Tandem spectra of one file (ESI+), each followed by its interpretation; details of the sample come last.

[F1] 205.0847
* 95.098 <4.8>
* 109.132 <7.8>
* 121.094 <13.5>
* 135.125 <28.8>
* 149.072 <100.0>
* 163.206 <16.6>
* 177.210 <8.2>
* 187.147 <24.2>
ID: Composition C12H13O3+; not identified further. A better scan would help confirm this. Some main peaks are unassigned, so the spectrum may be mixed. Retention time: 1118 s.

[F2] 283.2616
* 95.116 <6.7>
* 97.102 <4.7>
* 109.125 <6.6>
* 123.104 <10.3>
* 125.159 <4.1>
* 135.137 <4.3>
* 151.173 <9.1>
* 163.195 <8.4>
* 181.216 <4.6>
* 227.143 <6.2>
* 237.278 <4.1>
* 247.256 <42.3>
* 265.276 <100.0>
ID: Composition C18H35O2+; not identified further. A better scan would help confirm this. Some main peaks are unassigned, so the spectrum may be mixed. Retention time: 1126 s.

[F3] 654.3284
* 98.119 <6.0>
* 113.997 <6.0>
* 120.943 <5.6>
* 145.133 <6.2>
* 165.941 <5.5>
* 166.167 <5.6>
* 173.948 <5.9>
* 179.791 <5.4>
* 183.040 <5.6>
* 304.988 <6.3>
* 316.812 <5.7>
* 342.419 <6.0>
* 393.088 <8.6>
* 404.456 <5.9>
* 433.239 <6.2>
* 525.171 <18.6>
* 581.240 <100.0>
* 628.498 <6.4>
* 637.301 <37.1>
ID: Tentative composition C33H54NO8P2+. The call may need more than this one scan. Retention time: 1127 s.
Chance of each structure for C33H50O8P2 [M+NH4]+: CC(C)(C)c1ccc(OP2(=O)OCC3(CO2)COP(=O)(Oc2ccc(C(C)(C)C)cc2C(C)(C)C)OC3)c(C(C)(C)C)c1 0.34; not listed 0.66
Assigned peaks: 183.040 C5H12O5P+; 581.240 C29H43O8P2+ (loss of C4H11N); 637.301 C33H51O8P2+ (loss of NH3)

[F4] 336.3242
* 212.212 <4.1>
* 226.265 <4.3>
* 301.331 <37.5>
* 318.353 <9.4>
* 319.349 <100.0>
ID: Composition C22H42NO+; not identified further. A better scan would help confirm this. Some main peaks are unassigned, so the spectrum may be mixed. Retention time: 1128 s.

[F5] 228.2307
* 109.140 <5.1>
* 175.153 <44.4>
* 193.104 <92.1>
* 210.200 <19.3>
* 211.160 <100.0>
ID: Tentative composition C14H30NO+. A better scan would help confirm this. Some main peaks are unassigned, so the spectrum may be mixed. Retention time: 1129 s.

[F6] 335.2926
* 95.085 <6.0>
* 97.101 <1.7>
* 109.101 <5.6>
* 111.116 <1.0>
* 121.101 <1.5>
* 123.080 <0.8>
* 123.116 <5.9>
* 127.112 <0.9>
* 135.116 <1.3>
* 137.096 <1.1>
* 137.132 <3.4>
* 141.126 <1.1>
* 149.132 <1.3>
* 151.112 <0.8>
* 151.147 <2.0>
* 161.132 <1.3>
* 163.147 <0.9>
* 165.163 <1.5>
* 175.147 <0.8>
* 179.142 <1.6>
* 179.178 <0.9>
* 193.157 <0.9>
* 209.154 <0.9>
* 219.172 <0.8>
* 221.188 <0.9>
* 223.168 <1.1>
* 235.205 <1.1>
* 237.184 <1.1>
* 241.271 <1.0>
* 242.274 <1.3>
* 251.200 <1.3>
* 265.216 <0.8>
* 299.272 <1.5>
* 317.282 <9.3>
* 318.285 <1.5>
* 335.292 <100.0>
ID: C22H39O2+; most likely C22H38O2 as [M+H]+. No structure assigned. Likely class: Fatty Acyls. Retention time: 1129 s.
Assigned peaks: 95.085 C7H11+; 97.101 C7H13+; 109.101 C8H13+; 111.116 C8H15+; 121.101 C9H13+; 123.080 C8H11O+; 123.116 C9H15+; 127.112 C8H15O+; 135.116 C10H15+; 137.096 C9H13O+ (loss of C13H26O); 137.132 C10H17+ (loss of C12H22O2); 141.126 C9H17O+ (loss of C13H22O); 149.132 C11H17+ (loss of C11H22O2); 151.112 C10H15O+ (loss of C12H24O); 151.147 C11H19+ (loss of C11H20O2); 161.132 C12H17+ (loss of C10H22O2); 163.147 C12H19+ (loss of C10H20O2); 165.163 C12H21+ (loss of C10H18O2); 175.147 C13H19+ (loss of C9H20O2); 179.142 C12H19O+ (loss of C10H20O); 179.178 C13H23+ (loss of C9H16O2); 221.188 C15H25O+ (loss of C7H14O); 223.168 C14H23O2+ (loss of C8H16); 235.205 C16H27O+ (loss of C6H12O); 237.184 C15H25O2+ (loss of C7H14); 251.200 C16H27O2+ (loss of C6H12); 265.216 C17H29O2+ (loss of C5H10); 299.272 C22H35+ (loss of 2 H2O); 317.282 C22H37O+ (loss of H2O); 335.292 precursor

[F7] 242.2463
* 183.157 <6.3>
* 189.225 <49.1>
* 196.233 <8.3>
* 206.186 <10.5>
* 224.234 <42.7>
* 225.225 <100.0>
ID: Tentative composition C15H32NO+. Retention time: 1132 s.

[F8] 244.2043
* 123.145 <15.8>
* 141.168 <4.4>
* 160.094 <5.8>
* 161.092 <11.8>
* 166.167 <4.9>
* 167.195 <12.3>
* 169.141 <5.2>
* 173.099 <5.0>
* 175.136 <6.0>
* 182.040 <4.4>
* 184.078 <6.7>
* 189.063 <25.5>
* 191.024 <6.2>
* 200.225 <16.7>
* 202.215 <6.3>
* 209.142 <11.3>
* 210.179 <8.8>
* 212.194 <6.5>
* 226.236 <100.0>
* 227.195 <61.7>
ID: Tentative composition C17H26N+. Retention time: 1138 s.

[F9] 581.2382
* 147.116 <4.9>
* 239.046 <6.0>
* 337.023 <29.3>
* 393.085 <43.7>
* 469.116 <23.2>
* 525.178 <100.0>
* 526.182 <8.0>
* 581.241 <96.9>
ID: Neutral losses: C4H8 to 525.178. Formula candidates: C23H42NaO15+ (score 0.61, explains 84%). The first would be C23H42O15 as [M+Na]+. If C23H42NaO15+: fragment formulas: 525.178 C19H34NaO15+, 469.116 C15H26NaO15+, 393.085 C11H21O15+, 337.023 C7H13O15+, 147.116 C11H15+. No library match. Retention time: 1151 s.

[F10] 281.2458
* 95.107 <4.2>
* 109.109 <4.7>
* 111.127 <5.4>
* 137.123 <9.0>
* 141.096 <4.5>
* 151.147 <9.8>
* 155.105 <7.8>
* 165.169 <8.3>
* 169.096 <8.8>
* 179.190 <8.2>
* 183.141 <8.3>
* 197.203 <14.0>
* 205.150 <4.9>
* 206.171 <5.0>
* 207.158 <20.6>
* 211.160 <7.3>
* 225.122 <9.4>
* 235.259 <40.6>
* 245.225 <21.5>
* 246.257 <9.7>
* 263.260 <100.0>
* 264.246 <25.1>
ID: Tentative composition C18H33O2+. Some main peaks are unassigned, so the spectrum may be mixed. Retention time: 1154 s.

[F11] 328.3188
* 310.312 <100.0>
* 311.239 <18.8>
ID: Tentative composition C20H42NO2+. Retention time: 1155 s.

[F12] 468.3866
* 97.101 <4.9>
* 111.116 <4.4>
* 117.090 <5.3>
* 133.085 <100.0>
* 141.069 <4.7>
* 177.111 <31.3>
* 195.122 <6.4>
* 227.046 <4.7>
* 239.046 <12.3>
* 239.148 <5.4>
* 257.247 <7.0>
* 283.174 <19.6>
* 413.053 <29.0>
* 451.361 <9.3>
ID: Tentatively Hexaethylene glycol monododecyl ether, CCCCCCCCCCCCOCCOCCOCCOCCOCCOCCO or a related isomer (C24H50O7, [M+NH4]+). Likely class: Organooxygen compounds. Retention time: 1155 s.
Chance of each structure for C24H50O7 [M+NH4]+: Hexaethylene glycol monododecyl ether, CCCCCCCCCCCCOCCOCCOCCOCCOCCOCCO 0.33; not listed 0.67
Assigned peaks: 97.101 C7H13+; 111.116 C8H15+; 117.090 C6H13O2+; 141.069 C11H9+; 195.122 C8H19O5+; 239.148 C10H23O6+; 257.247 C16H33O2+; 283.174 C12H27O7+ (loss of C12H27N); 451.361 C24H51O7+ (loss of NH3)

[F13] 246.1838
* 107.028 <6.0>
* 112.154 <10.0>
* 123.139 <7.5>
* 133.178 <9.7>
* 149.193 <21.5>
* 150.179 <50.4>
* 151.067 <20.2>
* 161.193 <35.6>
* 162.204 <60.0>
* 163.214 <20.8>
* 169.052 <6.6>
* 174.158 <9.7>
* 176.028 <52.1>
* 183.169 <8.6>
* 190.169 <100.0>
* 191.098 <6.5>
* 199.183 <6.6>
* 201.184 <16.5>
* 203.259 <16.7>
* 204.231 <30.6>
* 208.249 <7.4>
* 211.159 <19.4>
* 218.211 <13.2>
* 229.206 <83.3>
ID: Tentative composition C16H24NO+. Retention time: 1159 s.

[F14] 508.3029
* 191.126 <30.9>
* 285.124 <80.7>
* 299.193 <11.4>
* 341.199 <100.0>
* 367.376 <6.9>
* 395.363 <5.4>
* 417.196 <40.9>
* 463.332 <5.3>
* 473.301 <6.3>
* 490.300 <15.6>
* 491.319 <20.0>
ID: Composition C31H42NO5+; not identified further. A better scan would help confirm this. Some main peaks are unassigned, so the spectrum may be mixed. Retention time: 1161 s.

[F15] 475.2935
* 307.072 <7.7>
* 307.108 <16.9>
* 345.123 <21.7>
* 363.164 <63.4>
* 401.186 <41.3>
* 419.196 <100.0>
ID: Tentative composition C28H44O4P+. Some main peaks are unassigned, so the spectrum may be mixed. Retention time: 1161 s.

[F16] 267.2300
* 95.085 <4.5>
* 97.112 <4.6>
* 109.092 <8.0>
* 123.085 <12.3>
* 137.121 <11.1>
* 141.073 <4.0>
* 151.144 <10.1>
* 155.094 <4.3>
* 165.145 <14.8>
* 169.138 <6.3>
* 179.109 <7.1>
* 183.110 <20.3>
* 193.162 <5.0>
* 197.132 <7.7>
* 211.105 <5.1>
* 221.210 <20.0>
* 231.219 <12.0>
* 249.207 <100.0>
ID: Composition C17H31O2+; not identified further. A better scan would help confirm this. Some main peaks are unassigned, so the spectrum may be mixed. Retention time: 1164 s.

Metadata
Species: Homo sapiens
Mass spectrometer: LTQ Orbitrap Velos
Time: 12 h
Extract: MPLEx chloroform phase (lipids)
Material: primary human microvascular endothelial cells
Method: lipidomics, positive mode, HSS T3 column, LTQ Orbitrap Velos
Treatment: mock infection
Title: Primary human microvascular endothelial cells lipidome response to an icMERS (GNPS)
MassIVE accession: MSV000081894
